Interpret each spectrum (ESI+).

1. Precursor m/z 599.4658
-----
412.3648	0.18
411.3609	1.00 C29H47O+
359.6996	0.06
283.2603	0.05
133.0855	0.06
89.0598	0.15
85.1010	0.06 C6H13+
81.0699	0.16 C6H9+
71.0856	0.06 C5H11+
-----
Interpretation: Likely formula C38H62O5 ([M+H]+, ion C38H63O5+). Class: Steroids and steroid derivatives. (p = 0.77). RT 10.1 min.
Possible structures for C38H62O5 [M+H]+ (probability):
CCC(CCC(C)C1CCC2C3C(=O)C=C4CC(OC(=O)CCCCCCCC(=O)O)CCC4(C)C3CCC12C)C(C)C (in silico): 13%
CCCCCCCCCCCCC=CC12C(=O)OC3(C)OC4(C)OC(=O)C(=CC1CCCCCCCCCCCC)C4C32: 6%
other: 81%

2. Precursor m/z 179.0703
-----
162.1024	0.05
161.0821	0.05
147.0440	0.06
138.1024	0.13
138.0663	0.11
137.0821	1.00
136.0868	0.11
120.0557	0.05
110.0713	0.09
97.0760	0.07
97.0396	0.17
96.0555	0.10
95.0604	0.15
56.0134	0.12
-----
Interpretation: Tentative composition C10H11O3+. The call may need more than this one scan. Much of the strong signal is not assigned to this ion. RT 10.1 min.

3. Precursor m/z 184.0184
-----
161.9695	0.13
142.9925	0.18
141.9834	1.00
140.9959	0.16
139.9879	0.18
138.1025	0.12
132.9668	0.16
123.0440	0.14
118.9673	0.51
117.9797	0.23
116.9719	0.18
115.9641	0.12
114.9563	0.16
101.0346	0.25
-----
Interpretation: Likely inorganic or metal-containing ion. This scan alone may not settle the call. (p = 0.78). RT 10.3 min.

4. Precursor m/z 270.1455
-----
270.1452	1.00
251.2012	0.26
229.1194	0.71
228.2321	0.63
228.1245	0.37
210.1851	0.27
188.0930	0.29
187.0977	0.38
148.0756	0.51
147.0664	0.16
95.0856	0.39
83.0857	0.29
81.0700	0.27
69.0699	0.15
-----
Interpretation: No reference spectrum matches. Formula: undetermined. Fragments with one fitting formula: 147.0664 C7H7N4+, 95.0856 C7H11+, 83.0857 C6H11+, 81.0700 C6H9+, 69.0699 C5H9+. RT 10.5 min.

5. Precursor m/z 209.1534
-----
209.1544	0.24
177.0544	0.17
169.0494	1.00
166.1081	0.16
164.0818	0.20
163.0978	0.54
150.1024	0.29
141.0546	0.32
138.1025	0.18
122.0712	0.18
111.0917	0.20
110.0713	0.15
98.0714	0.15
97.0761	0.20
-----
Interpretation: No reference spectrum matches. Formula: undetermined. Fragments with one fitting formula: 150.1024 C8H12N3+, 138.1025 C7H12N3+. RT 10.5 min.

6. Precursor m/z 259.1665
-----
259.1665	0.92 precursor
218.1395	0.31 C11H16N5+ (C2H3N lost)
217.1206	1.00
216.1250	0.41 C11H14N5+ (C2H5N lost)
177.1134	0.33
176.0931	0.25 C8H10N5+ (C5H9N lost)
175.0976	0.38 C9H11N4+ (C4H8N2 lost)
151.0977	0.26 C7H11N4+
136.0866	0.28 C7H10N3+
134.0714	0.27 C7H8N3+
124.0870	0.26 C6H10N3+
112.0869	0.34 C5H10N3+
110.0711	0.46 C5H8N3+
109.0760	0.28 C6H9N2+
-----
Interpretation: Tentative composition C13H19N6+. This ion alone may not settle the call. (p = 0.79). RT 10.7 min.

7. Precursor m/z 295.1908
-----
253.1206	0.08
227.1035	0.07
209.1171	0.19 C12H17O3+ (C5H10O lost)
155.1068	0.07 C9H15O2+
115.1116	0.09 C7H15O+
99.0442	0.07 C5H7O2+
95.0857	0.08 C7H11+
90.9764	0.14
89.0596	0.08
87.0440	0.34 C4H7O2+
81.0699	0.08 C6H9+
73.0284	0.09 C3H5O2+
59.0494	1.00 C3H7O+
57.0701	0.26 C4H9+
-----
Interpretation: Tentative composition C17H27O4+. (p = 0.85). RT 10.7 min.

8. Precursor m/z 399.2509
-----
372.2067	1.00
311.2963	0.07
309.2812	0.05
299.1615	0.22 C12H28O6P+ (piece *OP(=O)(OCCOCCCC)OCCOCCCC)
199.0732	0.37 C6H16O5P+
143.0104	0.07 C2H8O5P+
111.0442	0.06 C6H7O2+
101.0960	0.21 C6H13O+ (piece *CCOCCCC)
89.0595	0.09 C4H9O2+
83.0856	0.15 C6H11+
73.0284	0.17 C3H5O2+
71.0854	0.07 C5H11+
57.0702	0.41 C4H9+ (piece *CCCC)
55.0545	0.09 C4H7+
-----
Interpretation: [M+H]+ of C18H39O7P: Tri(butoxyethyl)phosphate, CCCCOCCOP(=O)(OCCOCCCC)OCCOCCCC. Class: Organic phosphoric acids and derivatives. (p = 0.93). RT 10.9 min.
Possible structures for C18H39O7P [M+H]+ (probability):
Tri(butoxyethyl)phosphate, CCCCOCCOP(=O)(OCCOCCCC)OCCOCCCC: 93%
other: 7%

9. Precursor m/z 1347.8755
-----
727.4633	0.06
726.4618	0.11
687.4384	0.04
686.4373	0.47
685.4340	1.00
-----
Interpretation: Tentative composition C84H126NaO8P2+. This ion alone may not settle the call. Much of the strong signal is not assigned to this ion. RT 11.3 min.

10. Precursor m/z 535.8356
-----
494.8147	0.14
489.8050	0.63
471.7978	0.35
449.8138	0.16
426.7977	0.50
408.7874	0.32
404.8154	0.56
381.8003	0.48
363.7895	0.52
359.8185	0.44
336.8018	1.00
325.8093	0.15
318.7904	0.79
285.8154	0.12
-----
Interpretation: Likely inorganic or metal-containing ion. (p = 0.80). RT 11.6 min.

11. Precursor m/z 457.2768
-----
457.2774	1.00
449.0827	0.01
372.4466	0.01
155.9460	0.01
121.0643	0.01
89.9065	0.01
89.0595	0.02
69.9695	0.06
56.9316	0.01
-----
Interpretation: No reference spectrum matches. Formula: undetermined. Fragments with one fitting formula: 121.0643 C8H9O+, 89.0595 C4H9O2+. Possible markers: 89.0595 (polyethylene glycol unit). RT 11.6 min.

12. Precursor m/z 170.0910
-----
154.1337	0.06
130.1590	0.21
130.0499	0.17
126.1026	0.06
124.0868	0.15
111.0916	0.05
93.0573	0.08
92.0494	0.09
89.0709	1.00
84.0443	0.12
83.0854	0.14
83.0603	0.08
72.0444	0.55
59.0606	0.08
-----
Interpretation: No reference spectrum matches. Formula: undetermined. Fragments with one fitting formula: 126.1026 C6H12N3+, 124.0868 C6H10N3+, 111.0916 C6H11N2+, 92.0494 C6H6N+, 89.0709 C3H9N2O+, 84.0443 C4H6NO+, 83.0603 C4H7N2+, 72.0444 C3H6NO+, 59.0606 C2H7N2+. RT 11.7 min.

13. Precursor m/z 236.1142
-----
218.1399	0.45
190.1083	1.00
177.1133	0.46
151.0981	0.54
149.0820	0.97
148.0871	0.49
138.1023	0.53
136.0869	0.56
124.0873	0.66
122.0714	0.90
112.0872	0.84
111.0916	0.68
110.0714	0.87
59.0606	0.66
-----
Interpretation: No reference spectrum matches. Candidate ion formulas, none certain: C10H14N5O2+ 0.87. If C10H14N5O2+: fragment formulas: 190.1083 C9H12N5+, 151.0981 C7H11N4+, 149.0820 C7H9N4+, 148.0871 C8H10N3+, 138.1023 C7H12N3+, 136.0869 C7H10N3+, 124.0873 C6H10N3+, 122.0714 C6H8N3+, 112.0872 C5H10N3+, 111.0916 C6H11N2+, 110.0714 C5H8N3+, 59.0606 C2H7N2+. Losses from the precursor: CH2O2 to 190.1083. RT 11.8 min.

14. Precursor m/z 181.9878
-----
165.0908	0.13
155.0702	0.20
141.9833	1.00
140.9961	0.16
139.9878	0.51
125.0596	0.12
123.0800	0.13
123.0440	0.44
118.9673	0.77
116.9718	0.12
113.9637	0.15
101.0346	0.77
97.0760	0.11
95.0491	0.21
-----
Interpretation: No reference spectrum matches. Formula: undetermined. RT 11.8 min.

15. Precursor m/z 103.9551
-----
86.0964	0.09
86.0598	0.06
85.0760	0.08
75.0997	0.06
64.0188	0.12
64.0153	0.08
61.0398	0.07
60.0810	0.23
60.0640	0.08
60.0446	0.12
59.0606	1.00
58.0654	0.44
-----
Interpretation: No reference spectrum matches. Formula: undetermined. RT 12.0 min.

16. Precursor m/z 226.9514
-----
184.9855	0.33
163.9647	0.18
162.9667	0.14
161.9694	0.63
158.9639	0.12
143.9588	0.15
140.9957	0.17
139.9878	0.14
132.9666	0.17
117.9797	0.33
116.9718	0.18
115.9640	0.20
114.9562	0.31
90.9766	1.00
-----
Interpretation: Likely inorganic or metal-containing ion. (p = 0.80). RT 12.1 min.

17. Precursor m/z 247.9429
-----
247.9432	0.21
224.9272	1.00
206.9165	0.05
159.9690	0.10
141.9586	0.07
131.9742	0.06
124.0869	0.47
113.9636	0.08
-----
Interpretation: Likely inorganic or metal-containing ion. (p = 0.80). RT 12.5 min.

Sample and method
Source given for the study: built environment
Mass spectrometer: Q Exactive
Preparation in this study: Cotton swabs moistened with 50% ethanol; extracted in ethanol-water (1:1); C18 reverse phase LC, positive ESI, Q Exactive Plus; sulfadimethoxine internal standard.
Method: C18 positive ESI Q Exactive Plus
Extract: 50% ethanol
Dataset: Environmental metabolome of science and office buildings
